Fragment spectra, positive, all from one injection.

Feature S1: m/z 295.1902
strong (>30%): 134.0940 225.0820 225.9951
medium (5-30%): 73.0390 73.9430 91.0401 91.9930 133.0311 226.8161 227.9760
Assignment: Best ion formula, uncertain: C17H27O4+. A better scan would help confirm this. Much of the strong signal is not assigned to this ion. Elutes at 11.9 min.

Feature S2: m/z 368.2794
strong (>30%): 149.0220 [C8H5O3+] 167.0331 [C8H7O4+] 299.0180
medium (5-30%): 73.0400 91.0640 225.0650 281.0601 327.0651
weak (<5%): 85.0230 282.9750
Assignment: Best ion formula, uncertain: C21H38NO4+. A better scan would help confirm this. Estimated probability 0.83. Elutes at 11.9 min.

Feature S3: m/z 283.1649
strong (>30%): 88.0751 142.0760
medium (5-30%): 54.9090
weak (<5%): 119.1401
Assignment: Best ion formula, uncertain: C14H23N2O4+. A better scan would help confirm this. Much of the strong signal is not assigned to this ion. Elutes at 11.9 min.

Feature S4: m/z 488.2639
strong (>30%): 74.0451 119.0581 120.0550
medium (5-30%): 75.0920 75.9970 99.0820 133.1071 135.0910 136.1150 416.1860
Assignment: No confident match or formula. Elutes at 11.9 min.

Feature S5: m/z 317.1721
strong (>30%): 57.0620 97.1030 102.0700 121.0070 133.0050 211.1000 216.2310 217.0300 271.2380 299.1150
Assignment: Best ion formula, uncertain: C17H26NaO4+. Elutes at 11.9 min.

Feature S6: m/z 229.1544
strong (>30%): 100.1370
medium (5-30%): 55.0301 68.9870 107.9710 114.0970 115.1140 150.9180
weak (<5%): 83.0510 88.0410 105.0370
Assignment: Best ion formula, uncertain: C11H21N2O3+. A better scan would help confirm this. Much of the strong signal is not assigned to this ion. Elutes at 11.9 min.

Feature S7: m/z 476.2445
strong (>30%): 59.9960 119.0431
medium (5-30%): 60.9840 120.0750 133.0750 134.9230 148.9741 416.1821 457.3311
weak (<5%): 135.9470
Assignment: Likely siloxane background ion. A better scan would help confirm this. Estimated probability 0.93. Elutes at 11.9 min.

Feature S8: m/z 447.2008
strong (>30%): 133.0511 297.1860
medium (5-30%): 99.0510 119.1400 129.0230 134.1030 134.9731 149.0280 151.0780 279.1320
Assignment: Best ion formula, uncertain: C24H31O8+. A better scan would help confirm this. Much of the strong signal is not assigned to this ion. Elutes at 11.9 min.

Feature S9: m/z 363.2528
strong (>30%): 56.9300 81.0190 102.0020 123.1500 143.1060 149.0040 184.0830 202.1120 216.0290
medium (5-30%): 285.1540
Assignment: Best ion formula, uncertain: C22H35O4+. Much of the strong signal is not assigned to this ion. Elutes at 11.9 min.

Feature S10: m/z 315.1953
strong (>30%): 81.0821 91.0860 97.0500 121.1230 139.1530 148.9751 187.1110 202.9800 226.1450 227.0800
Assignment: Unknown. Elutes at 11.9 min.

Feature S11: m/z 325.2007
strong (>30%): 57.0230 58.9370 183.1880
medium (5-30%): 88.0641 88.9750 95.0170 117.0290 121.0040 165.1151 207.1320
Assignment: No confident match or formula. Elutes at 11.9 min.

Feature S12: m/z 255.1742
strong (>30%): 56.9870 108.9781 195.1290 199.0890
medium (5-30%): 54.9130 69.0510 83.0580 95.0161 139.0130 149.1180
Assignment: No confident match or formula. Elutes at 11.9 min.

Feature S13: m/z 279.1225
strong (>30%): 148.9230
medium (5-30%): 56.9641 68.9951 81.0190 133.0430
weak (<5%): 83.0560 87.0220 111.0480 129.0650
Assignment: Composition C15H19O5+; not identified further. A better scan would help confirm this. Much of the strong signal is not assigned to this ion. Elutes at 11.9 min.

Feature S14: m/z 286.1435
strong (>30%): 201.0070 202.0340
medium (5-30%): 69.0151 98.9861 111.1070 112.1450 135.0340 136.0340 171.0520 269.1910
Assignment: Best ion formula, uncertain: C17H20NO3+. A better scan would help confirm this. Much of the strong signal is not assigned to this ion. Elutes at 11.9 min.

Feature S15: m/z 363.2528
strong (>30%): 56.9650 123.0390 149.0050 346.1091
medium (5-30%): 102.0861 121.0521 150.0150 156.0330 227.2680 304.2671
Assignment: Best ion formula, uncertain: C22H35O4+. Much of the strong signal is not assigned to this ion. Elutes at 11.9 min.

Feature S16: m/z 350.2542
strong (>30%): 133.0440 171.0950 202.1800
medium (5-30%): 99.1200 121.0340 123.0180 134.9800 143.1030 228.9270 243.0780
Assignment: Unassigned. Elutes at 11.9 min.

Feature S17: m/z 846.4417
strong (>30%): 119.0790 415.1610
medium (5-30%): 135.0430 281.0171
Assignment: Best ion formula, uncertain: C48H64NO12+. Another ion of the same compound would help confirm this. Elutes at 12.0 min.

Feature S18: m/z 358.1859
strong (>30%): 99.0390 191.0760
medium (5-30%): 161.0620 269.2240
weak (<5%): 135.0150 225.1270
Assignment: Composition C17H28NO7+; not identified further. A better scan would help confirm this. Much of the strong signal is not assigned to this ion. Elutes at 12.0 min.

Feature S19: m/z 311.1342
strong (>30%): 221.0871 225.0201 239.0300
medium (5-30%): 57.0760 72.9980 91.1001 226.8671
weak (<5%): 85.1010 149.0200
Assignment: Likely siloxane background ion. A better scan would help confirm this. Estimated probability 0.93. Elutes at 12.0 min.

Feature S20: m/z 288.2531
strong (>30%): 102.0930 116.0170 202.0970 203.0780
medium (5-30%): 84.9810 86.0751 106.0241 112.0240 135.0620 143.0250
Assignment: Best ion formula, uncertain: C16H34NO3+. Elutes at 12.0 min.

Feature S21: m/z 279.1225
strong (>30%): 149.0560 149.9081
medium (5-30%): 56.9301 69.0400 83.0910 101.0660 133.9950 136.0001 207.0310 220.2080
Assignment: Best ion formula, uncertain: C15H19O5+. Much of the strong signal is not assigned to this ion. Elutes at 12.0 min.

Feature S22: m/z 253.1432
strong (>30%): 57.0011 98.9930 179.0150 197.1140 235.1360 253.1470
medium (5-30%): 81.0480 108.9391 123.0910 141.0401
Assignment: No confident match or formula. Elutes at 12.0 min.

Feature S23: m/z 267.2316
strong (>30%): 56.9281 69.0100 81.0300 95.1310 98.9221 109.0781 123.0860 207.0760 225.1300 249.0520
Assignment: Best ion formula, uncertain: C17H31O2+. A better scan would help confirm this. Much of the strong signal is not assigned to this ion. Elutes at 12.0 min.

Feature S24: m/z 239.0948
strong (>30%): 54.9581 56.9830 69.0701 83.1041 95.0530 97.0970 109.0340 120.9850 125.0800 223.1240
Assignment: Unknown. Elutes at 12.0 min.

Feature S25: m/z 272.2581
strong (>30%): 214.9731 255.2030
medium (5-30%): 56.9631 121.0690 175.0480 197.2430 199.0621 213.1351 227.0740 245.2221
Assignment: Best ion formula, uncertain: C16H34NO2+. Much of the strong signal is not assigned to this ion. Elutes at 12.0 min.

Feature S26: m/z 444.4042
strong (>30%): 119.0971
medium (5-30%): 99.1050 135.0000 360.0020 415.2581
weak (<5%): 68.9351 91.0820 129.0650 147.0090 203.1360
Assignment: Composition C26H54NO4+; not identified further. A better scan would help confirm this. Much of the strong signal is not assigned to this ion. Elutes at 12.0 min.

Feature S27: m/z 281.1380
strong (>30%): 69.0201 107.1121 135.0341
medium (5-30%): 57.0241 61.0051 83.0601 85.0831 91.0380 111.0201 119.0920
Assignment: Composition C15H21O5+; not identified further. A better scan would help confirm this. Much of the strong signal is not assigned to this ion. Elutes at 12.0 min.

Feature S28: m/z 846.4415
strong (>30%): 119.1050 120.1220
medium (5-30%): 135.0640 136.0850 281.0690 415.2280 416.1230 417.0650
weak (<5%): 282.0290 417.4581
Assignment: Best ion formula, uncertain: C48H64NO12+. Another ion of the same compound would help confirm this. Much of the strong signal is not assigned to this ion. Elutes at 12.0 min.

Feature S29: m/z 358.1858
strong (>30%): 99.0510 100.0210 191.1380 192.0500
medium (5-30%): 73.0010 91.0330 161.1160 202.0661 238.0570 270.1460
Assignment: Best ion formula, uncertain: C17H28NO7+. A better scan would help confirm this. Much of the strong signal is not assigned to this ion. Elutes at 12.0 min.

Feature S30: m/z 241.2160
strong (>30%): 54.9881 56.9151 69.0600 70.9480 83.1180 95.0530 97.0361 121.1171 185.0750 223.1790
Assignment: No confident match or formula. Elutes at 12.0 min.

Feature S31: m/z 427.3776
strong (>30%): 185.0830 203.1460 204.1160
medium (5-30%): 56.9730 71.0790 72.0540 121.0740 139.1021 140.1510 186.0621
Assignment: Composition C26H51O4+; not identified further. A better scan would help confirm this. Much of the strong signal is not assigned to this ion. Elutes at 12.0 min.

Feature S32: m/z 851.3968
strong (>30%): 437.2160 [C23H33O8+] 438.2060 439.2220 [C28H32NaO3+]
Assignment: Best ion formula, uncertain: C48H60NaO12+. A better scan would help confirm this. Estimated probability 0.70. Elutes at 12.0 min.

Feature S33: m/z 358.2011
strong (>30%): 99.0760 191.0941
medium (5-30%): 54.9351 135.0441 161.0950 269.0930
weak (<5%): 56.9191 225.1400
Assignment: Best ion formula, uncertain: C21H28NO4+. Much of the strong signal is not assigned to this ion. Elutes at 12.0 min.

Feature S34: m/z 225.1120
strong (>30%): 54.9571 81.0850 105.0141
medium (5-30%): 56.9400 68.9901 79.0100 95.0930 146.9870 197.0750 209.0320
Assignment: Composition C12H17O4+; not identified further. A better scan would help confirm this. Elutes at 12.0 min.

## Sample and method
Source: Homo sapiens
MS platform: Orbitrap Eclipse
Study design: Lipidomics of NIST SRM 1950 reference plasma was used to test a capillary LC/nanoelectrospray method on an Orbitrap Tribrid instrument. MS/MS acquisition in the Orbitrap analyzer was compared with acquisition in the quadrupole linear ion trap (QLT), each in triplicate.
Method: MS/MS in quadrupole linear ion trap
Material: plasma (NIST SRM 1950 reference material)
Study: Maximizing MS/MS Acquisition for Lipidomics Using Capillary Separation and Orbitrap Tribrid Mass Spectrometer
Tags: lipidomics, nanoLC, tribrid instrument
Repository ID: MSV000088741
